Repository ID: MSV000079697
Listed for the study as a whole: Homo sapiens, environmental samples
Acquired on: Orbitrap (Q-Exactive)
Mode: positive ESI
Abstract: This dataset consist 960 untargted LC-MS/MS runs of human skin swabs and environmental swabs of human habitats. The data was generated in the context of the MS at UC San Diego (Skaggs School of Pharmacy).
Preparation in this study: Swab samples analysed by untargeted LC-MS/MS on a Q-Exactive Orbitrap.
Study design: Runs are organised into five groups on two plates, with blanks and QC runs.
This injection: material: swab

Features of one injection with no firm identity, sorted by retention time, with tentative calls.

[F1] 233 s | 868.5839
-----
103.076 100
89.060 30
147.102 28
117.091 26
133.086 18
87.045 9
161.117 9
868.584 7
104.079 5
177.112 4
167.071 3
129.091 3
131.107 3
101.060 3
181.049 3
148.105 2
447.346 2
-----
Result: Low-mass fragments fit 161.117 C8H17O3+, 147.102 C7H15O3+, 117.091 C6H13O2+, 103.076 C5H11O2+, 89.060 C4H9O2+, 87.045 C4H7O2+. Often a marker: 89.060 (polyethylene glycol unit); isomers are possible.

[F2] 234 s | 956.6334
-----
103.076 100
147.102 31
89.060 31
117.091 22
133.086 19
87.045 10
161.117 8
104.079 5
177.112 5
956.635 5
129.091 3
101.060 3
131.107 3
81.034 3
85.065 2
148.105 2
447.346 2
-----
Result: Low-mass fragments fit 147.102 C7H15O3+, 117.091 C6H13O2+, 103.076 C5H11O2+, 89.060 C4H9O2+, 87.045 C4H7O2+. Often a marker: 89.060 (polyethylene glycol unit); isomers are possible.

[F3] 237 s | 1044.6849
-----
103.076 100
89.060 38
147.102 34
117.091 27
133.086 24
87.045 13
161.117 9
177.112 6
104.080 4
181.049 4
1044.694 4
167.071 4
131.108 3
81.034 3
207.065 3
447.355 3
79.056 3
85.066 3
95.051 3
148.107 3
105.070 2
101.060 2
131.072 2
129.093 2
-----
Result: Low-mass fragments fit 161.117 C8H17O3+, 147.102 C7H15O3+, 117.091 C6H13O2+, 103.076 C5H11O2+, 89.060 C4H9O2+, 87.045 C4H7O2+. Often a marker: 89.060 (polyethylene glycol unit); isomers are possible.

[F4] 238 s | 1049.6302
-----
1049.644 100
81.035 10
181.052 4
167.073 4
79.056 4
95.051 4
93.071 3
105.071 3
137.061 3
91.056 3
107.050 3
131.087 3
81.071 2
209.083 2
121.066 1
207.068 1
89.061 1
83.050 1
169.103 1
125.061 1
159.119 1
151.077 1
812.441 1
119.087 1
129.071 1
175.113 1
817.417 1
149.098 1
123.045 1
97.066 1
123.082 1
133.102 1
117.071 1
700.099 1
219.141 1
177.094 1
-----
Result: Unknown.

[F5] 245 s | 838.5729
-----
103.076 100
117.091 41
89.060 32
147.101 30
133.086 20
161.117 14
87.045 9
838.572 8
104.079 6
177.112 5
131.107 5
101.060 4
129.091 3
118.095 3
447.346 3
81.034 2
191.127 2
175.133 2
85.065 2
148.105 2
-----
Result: Low-mass fragments fit 147.101 C7H15O3+, 117.091 C6H13O2+, 103.076 C5H11O2+, 89.060 C4H9O2+, 87.045 C4H7O2+. Often a marker: 89.060 (polyethylene glycol unit); isomers are possible.

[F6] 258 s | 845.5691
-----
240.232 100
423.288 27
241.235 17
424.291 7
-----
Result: Ion formula probably C40H85N4O10S2+.
Peak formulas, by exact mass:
- 240.232 C15H30NO+
Structure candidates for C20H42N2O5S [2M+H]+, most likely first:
- CCCCCCCCCCCC(=O)NCCC[N+](C)(C)CC(O)CS(=O)(=O)[O-], p=0.30
- none of these, p=0.70

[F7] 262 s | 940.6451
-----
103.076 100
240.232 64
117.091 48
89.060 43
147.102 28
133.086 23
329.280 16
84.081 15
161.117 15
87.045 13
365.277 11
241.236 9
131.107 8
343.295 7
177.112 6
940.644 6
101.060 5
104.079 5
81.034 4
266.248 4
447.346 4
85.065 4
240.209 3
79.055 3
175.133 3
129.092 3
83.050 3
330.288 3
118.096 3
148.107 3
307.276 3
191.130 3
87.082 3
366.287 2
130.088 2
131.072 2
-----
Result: Low-mass fragments fit 161.117 C8H17O3+, 147.102 C7H15O3+, 131.107 C7H15O2+, 117.091 C6H13O2+, 103.076 C5H11O2+, 101.060 C5H9O2+, 89.060 C4H9O2+, 87.045 C4H7O2+, 84.081 C5H10N+. Often a marker: 89.060 (polyethylene glycol unit), 84.081 (lysine or pipecolate immonium); isomers are possible.

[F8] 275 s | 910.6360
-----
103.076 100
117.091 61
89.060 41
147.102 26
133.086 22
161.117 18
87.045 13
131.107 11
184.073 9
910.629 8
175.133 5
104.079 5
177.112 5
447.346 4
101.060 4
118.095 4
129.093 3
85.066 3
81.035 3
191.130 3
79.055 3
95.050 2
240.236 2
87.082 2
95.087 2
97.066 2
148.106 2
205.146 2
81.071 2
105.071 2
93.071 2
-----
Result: Low-mass fragments fit 161.117 C8H17O3+, 147.102 C7H15O3+, 131.107 C7H15O2+, 117.091 C6H13O2+, 103.076 C5H11O2+, 89.060 C4H9O2+, 87.045 C4H7O2+. Often a marker: 89.060 (polyethylene glycol unit); isomers are possible.

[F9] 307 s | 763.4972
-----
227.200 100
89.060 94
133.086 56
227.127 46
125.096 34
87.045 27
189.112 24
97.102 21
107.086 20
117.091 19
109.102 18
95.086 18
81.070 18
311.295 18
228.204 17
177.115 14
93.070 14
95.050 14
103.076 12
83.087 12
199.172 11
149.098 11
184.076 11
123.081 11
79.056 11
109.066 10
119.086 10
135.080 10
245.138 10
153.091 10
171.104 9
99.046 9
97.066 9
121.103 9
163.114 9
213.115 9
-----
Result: Low-mass fragments fit 135.080 C9H11O+, 125.096 C8H13O+, 123.081 C8H11O+, 119.086 C9H11+, 117.091 C6H13O2+, 109.102 C8H13+, 107.086 C8H11+, 103.076 C5H11O2+, 97.102 C7H13+, 95.086 C7H11+, 95.050 C6H7O+, 93.070 C7H9+, 89.060 C4H9O2+, 87.045 C4H7O2+, 81.070 C6H9+. Often a marker: 89.060 (polyethylene glycol unit); isomers are possible.

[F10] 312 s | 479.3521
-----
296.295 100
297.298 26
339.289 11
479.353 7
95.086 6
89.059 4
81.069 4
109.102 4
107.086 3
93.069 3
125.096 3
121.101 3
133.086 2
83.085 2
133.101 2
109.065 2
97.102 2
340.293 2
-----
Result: Ion formula probably C24H51N2O5S+.
Peak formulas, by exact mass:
- 479.353 precursor
- 339.289 C21H39O3+
- 296.295 C19H38NO+
- 95.086 C7H11+
- 81.069 C6H9+
Structure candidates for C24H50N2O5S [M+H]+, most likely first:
- CCCCCCCCCCCCCCCC(=O)NCCC[N+](C)(C)CC(O)CS(=O)(=O)[O-], p=0.44
- none of these, p=0.56

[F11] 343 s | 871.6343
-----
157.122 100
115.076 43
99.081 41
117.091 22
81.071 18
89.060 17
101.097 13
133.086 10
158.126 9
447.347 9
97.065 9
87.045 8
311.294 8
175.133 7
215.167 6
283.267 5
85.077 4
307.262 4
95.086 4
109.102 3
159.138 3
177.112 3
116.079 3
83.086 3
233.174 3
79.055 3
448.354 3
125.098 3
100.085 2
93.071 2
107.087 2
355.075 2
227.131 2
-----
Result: Low-mass fragments fit 157.122 C9H17O2+, 117.091 C6H13O2+, 115.076 C6H11O2+, 101.097 C6H13O+, 99.081 C6H11O+, 97.065 C6H9O+, 89.060 C4H9O2+, 87.045 C4H7O2+, 81.071 C6H9+. Often a marker: 89.060 (polyethylene glycol unit); isomers are possible.

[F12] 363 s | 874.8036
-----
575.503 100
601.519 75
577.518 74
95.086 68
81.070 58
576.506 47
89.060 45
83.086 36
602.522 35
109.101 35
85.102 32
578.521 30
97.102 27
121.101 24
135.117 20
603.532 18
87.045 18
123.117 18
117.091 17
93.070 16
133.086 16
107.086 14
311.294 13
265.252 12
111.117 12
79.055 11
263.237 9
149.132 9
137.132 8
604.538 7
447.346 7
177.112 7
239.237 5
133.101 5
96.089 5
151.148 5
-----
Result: Low-mass fragments fit 149.132 C11H17+, 137.132 C10H17+, 135.117 C10H15+, 123.117 C9H15+, 121.101 C9H13+, 117.091 C6H13O2+, 111.117 C8H15+, 109.101 C8H13+, 107.086 C8H11+, 97.102 C7H13+, 95.086 C7H11+, 93.070 C7H9+, 89.060 C4H9O2+, 87.045 C4H7O2+, 85.102 C6H13+, 83.086 C6H11+, 81.070 C6H9+, 79.055 C6H7+. Often a marker: 89.060 (polyethylene glycol unit); isomers are possible.

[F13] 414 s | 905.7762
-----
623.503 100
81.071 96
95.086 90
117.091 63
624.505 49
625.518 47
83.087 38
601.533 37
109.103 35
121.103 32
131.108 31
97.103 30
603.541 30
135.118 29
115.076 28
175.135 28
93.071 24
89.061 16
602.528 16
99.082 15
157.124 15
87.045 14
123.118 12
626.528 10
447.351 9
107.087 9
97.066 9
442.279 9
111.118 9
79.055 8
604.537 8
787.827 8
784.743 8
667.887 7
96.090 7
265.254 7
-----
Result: Low-mass fragments fit 117.091 C6H13O2+, 95.086 C7H11+, 81.071 C6H9+.
